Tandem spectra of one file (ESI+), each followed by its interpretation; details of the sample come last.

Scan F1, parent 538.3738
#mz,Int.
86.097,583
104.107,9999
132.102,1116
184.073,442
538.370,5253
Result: Ranked ion formulas (unconfirmed): C30H52NO7+ (97% of fragment height). If C30H52NO7+: assigned ions: 132.102 C6H14NO2+, 104.107 C5H14NO+, 86.097 C5H12N+. Eluted at 600 s.

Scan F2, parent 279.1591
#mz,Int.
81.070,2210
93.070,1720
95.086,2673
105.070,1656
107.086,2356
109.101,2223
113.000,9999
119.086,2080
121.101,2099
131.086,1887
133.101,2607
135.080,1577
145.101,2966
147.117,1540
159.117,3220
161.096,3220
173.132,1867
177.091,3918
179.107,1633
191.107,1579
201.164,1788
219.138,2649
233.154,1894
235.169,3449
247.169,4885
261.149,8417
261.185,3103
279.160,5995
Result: C16H23O4+; most likely C16H22O4 as [M+H]+. No structure assigned. Confidence 0.84. Eluted at 559 s.
Annotated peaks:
81.070: C6H9+
93.070: C7H9+
95.086: C7H11+
105.070: C8H9+
107.086: C8H11+
109.101: C8H13+
119.086: C9H11+
121.101: C9H13+
131.086: C10H11+
133.101: C10H13+
135.080: C9H11O+
145.101: C11H13+
147.117: C11H15+
159.117: C12H15+
161.096: C11H13O+
173.132: C13H17+
177.091: C11H13O2+
179.107: C11H15O2+
191.107: C12H15O2+ loss of C4H8O2
201.164: C15H21+ loss of CH2O4
219.138: C14H19O2+ loss of C2H4O2
233.154: C15H21O2+ loss of CH2O2
235.169: C15H23O2+ loss of CO2
261.149: C16H21O3+ loss of H2O
279.160: precursor

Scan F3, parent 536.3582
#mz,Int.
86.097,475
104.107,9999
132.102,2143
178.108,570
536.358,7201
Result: Ion formula C30H50NO7+; adduct and structure open. A better scan would help confirm this. Confidence 0.90. Eluted at 582 s.
Annotated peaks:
86.097: C5H12N+
104.107: C5H14NO+
132.102: C6H14NO2+
178.108: C7H16NO4+
536.358: precursor

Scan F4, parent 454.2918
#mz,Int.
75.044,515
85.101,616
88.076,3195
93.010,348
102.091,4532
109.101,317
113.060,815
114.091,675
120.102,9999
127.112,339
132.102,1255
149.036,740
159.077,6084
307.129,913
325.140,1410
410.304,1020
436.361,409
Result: Ranked ion formulas (unconfirmed): C23H40N3O6+ (79% of fragment height). Small ions: 159.077 C6H11N2O3+, 132.102 C6H14NO2+, 120.102 C5H14NO2+, 114.091 C6H12NO+, 113.060 C6H9O2+, 102.091 C5H12NO+, 88.076 C4H10NO+, 85.101 C6H13+, 75.044 C3H7O2+. Eluted at 587 s.

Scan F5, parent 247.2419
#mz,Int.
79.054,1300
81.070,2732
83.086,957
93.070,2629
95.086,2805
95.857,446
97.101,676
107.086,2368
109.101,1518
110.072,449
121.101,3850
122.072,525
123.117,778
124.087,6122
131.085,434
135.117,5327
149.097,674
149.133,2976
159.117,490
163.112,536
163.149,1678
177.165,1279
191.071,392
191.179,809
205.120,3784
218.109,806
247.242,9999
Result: Ion formula C18H31+; adduct and structure open. Possibly formed in the source. Confidence 1.00. Eluted at 677 s.
Annotated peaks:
79.054: C6H7+
81.070: C6H9+
83.086: C6H11+
93.070: C7H9+
95.086: C7H11+
97.101: C7H13+
107.086: C8H11+
109.101: C8H13+
121.101: C9H13+
123.117: C9H15+
135.117: C10H15+
149.133: C11H17+ loss of C7H14
163.149: C12H19+ loss of C6H12
177.165: C13H21+ loss of C5H10
191.179: C14H23+ loss of C4H8
247.242: precursor

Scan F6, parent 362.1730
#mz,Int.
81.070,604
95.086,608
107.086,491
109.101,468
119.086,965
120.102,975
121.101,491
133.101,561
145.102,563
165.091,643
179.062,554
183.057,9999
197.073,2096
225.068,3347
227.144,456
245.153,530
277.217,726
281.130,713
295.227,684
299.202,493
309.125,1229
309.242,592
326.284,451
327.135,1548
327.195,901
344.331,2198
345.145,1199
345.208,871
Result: Tentative composition C18H29KNO4+. This ion alone may not settle the call. Confidence 0.64. Eluted at 587 s.
Annotated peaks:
81.070: C6H9+
95.086: C7H11+
107.086: C8H11+
109.101: C8H13+
119.086: C9H11+
120.102: C5H14NO2+
121.101: C9H13+
133.101: C10H13+
145.102: C11H13+
165.091: C10H13O2+
183.057: C11H12K+
197.073: C12H14K+
227.144: C16H19O+
245.153: C16H21O2+
277.217: C18H29O2+ loss of KNO2
281.130: C17H22KO+ loss of CH7NO3
309.125: C18H22KO2+ loss of 2 H2O + NH3

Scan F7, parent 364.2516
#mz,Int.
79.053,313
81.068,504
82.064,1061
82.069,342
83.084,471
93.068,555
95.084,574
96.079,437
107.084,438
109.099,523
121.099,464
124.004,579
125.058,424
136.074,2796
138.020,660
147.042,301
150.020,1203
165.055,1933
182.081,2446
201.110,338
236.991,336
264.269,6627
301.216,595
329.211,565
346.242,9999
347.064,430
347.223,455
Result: Ranked ion formulas (unconfirmed): C18H38NO4S+ (47% of fragment height). The first would be C18H37NO4S as [M+H]+. If C18H38NO4S+: fragments: 346.242 C18H36NO3S+, 264.269 C18H34N+. Losses from the precursor: H2O to 346.242. Eluted at 606 s.

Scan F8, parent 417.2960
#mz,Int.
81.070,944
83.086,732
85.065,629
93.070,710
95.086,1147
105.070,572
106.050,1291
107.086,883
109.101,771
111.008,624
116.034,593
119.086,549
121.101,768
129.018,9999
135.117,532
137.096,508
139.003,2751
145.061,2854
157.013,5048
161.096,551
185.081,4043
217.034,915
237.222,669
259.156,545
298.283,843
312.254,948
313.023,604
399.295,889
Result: C21H41N2O6+; most likely C21H40N2O6 as [M+H]+. No structure assigned. Class: Carboxylic acids and derivatives. A better scan would help confirm this. Confidence 0.83. Eluted at 613 s.
Annotated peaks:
81.070: C6H9+
83.086: C6H11+
85.065: C5H9O+
93.070: C7H9+
95.086: C7H11+
105.070: C8H9+
106.050: C3H8NO3+
107.086: C8H11+
109.101: C8H13+
111.008: C5H3O3+
116.034: C4H6NO3+
119.086: C9H11+
121.101: C9H13+
129.018: C5H5O4+
135.117: C10H15+
137.096: C9H13O+
145.061: C5H9N2O3+
157.013: C6H5O5+
161.096: C11H13O+
185.081: C9H13O4+
237.222: C16H29O+
312.254: C18H34NO3+
Structure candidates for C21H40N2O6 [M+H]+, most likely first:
CCCCCCCCCCCCCC(O)CC(=O)NCC(=O)NC(CO)C(=O)O (in silico) 0.12
CC(C)CCCCCCCCCCC(O)CC(=O)NCC(=O)NC(CO)C(=O)O (in silico) 0.05
something else 0.83

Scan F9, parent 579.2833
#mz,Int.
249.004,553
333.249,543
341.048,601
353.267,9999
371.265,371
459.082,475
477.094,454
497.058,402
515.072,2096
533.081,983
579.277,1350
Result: C25H48NaO11S+; most likely C25H48O11S as [M+Na]+. No structure assigned. This ion alone may not settle the call. Confidence 0.79. Eluted at 787 s.
Annotated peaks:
353.267: C19H38NaO4+
579.277: precursor

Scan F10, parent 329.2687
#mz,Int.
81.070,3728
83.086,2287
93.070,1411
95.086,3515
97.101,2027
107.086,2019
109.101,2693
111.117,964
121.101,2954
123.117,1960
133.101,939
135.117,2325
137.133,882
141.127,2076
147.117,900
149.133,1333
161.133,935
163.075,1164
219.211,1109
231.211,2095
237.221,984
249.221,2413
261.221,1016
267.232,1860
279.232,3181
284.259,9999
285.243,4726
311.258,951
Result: Ion formula C19H37O4+; adduct and structure open. Confidence 1.00. Eluted at 620 s.
Annotated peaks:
81.070: C6H9+
83.086: C6H11+
93.070: C7H9+
95.086: C7H11+
97.101: C7H13+
107.086: C8H11+
109.101: C8H13+
111.117: C8H15+
121.101: C9H13+
123.117: C9H15+
133.101: C10H13+
135.117: C10H15+
137.133: C10H17+
141.127: C9H17O+
147.117: C11H15+
149.133: C11H17+
161.133: C12H17+
219.211: C16H27+
231.211: C17H27+ loss of C2H10O4
237.221: C16H29O+ loss of C3H8O3
249.221: C17H29O+ loss of C2H8O3
261.221: C18H29O+ loss of CH8O3
267.232: C17H31O2+ loss of C2H6O2
279.232: C18H31O2+ loss of CH6O2
285.243: C17H33O3+ loss of C2H4O
311.258: C19H35O3+ loss of H2O

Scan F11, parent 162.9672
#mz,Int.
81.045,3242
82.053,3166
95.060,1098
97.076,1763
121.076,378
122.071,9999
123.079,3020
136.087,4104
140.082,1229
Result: Not annotated. Eluted at 704 s.

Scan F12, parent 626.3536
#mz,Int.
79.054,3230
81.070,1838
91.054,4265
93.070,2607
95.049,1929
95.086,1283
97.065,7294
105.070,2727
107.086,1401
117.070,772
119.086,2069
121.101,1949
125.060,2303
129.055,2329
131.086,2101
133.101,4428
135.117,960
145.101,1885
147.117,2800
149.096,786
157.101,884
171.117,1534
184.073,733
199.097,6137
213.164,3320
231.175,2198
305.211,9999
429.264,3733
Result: Tentative composition C32H52NO11+. Confidence 0.70. Eluted at 599 s.
Annotated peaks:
79.054: C6H7+
81.070: C6H9+
91.054: C7H7+
93.070: C7H9+
95.049: C6H7O+
95.086: C7H11+
97.065: C6H9O+
105.070: C8H9+
107.086: C8H11+
117.070: C9H9+
119.086: C9H11+
121.101: C9H13+
125.060: C7H9O2+
129.055: C6H9O3+
131.086: C10H11+
133.101: C10H13+
135.117: C10H15+
145.101: C11H13+
147.117: C11H15+
149.096: C10H13O+
157.101: C12H13+
171.117: C13H15+
199.097: C10H15O4+
213.164: C16H21+
231.175: C16H23O+
305.211: C19H29O3+
429.264: C26H37O5+

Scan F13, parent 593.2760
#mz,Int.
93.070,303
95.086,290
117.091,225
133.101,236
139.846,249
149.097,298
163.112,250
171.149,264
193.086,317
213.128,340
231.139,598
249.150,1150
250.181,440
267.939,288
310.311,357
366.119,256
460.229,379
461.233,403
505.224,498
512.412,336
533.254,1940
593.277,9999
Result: Losses from the precursor: C2H4O2 to 533.254, C5H8O4 to 461.233. Small ions: 171.149 C9H19N2O+, 163.112 C11H15O+, 133.101 C10H13+, 117.091 C6H13O2+, 95.086 C7H11+, 93.070 C7H9+. Eluted at 682 s.

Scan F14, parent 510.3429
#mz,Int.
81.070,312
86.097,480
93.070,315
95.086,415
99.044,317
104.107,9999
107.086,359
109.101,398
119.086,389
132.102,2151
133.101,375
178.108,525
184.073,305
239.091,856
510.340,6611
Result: Ranked ion formulas (unconfirmed): C28H48NO7+ (100% of fragment height). If C28H48NO7+: peaks explained: 239.091 C12H15O5+, 178.108 C7H16NO4+, 132.102 C6H14NO2+, 104.107 C5H14NO+, 95.086 C7H11+, 86.097 C5H12N+. Eluted at 570 s.

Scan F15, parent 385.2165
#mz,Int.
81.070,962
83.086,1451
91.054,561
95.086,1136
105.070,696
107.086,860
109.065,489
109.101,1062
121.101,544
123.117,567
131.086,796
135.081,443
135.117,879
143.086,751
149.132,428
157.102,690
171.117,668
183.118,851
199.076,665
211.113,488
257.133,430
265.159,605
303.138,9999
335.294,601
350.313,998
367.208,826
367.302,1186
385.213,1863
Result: Ranked ion formulas (unconfirmed): C27H29O2+ (77% of fragment height). If C27H29O2+: peaks explained: 303.138 C21H19O2+, 265.159 C19H21O+, 257.133 C20H17+, 211.113 C15H15O+, 199.076 C13H11O2+, 183.118 C14H15+, 171.117 C13H15+, 157.102 C12H13+, 149.132 C11H17+, 143.086 C11H11+, 135.117 C10H15+, 135.081 C9H11O+, 131.086 C10H11+, 123.117 C9H15+, 121.101 C9H13+, 109.101 C8H13+, 109.065 C7H9O+, 107.086 C8H11+, 105.070 C8H9+, 95.086 C7H11+, 91.054 C7H7+, 83.086 C6H11+, 81.070 C6H9+. Eluted at 665 s.

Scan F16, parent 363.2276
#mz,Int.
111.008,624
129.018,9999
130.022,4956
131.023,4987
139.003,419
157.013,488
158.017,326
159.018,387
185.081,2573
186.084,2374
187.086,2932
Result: Small ions: 129.018 C5H5O4+, 111.008 C5H3O3+. Eluted at 636 s.

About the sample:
Source given for the study: environmental samples
Mass spectrometer: Q Exactive
Study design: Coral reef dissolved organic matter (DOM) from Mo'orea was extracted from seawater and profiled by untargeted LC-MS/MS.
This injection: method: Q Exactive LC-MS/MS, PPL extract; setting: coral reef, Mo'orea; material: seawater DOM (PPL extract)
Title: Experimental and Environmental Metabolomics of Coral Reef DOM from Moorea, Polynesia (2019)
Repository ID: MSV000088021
